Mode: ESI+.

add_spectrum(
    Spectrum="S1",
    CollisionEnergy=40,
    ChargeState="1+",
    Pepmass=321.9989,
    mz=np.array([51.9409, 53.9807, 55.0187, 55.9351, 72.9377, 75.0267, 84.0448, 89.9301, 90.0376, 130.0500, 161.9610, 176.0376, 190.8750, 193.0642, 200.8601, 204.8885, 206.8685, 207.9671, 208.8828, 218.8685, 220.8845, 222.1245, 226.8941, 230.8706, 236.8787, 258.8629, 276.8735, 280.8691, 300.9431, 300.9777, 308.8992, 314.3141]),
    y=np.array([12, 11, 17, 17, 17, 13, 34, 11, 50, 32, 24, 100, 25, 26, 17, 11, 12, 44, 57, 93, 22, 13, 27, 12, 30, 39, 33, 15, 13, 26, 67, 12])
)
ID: Likely inorganic or metal-containing ion. The spectrum may be mixed. It comes off at 168 s.

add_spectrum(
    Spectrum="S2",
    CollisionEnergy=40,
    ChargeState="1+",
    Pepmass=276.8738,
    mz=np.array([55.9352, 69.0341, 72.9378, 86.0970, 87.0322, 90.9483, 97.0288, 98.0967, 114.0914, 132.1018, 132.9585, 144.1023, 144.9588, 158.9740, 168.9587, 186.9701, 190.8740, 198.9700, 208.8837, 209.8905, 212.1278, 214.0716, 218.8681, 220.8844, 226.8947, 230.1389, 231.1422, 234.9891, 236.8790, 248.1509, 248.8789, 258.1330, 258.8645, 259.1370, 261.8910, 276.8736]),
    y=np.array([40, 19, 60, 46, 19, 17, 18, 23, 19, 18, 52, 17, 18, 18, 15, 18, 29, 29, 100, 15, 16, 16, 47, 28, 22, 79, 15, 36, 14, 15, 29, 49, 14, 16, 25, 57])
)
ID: Likely inorganic or metal-containing ion. The spectrum may be mixed. It comes off at 168 s.

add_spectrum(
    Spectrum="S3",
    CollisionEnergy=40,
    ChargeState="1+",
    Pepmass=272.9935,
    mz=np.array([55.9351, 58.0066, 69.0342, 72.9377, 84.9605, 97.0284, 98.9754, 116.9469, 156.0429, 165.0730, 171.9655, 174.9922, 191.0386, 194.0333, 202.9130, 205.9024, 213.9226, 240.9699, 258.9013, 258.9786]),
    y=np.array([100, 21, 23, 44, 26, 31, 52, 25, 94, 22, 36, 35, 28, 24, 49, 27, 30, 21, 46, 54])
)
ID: Likely inorganic or metal-containing ion. The spectrum may be mixed. It comes off at 168 s.

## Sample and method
Species: Triticum aestivum
Mass spectrometer: Thermo Q Exactive HF-X Orbitrap
Method: positive polarity, C18
Material: grain
Extract: 80% methanol
Strain: Zhoumai 22
Run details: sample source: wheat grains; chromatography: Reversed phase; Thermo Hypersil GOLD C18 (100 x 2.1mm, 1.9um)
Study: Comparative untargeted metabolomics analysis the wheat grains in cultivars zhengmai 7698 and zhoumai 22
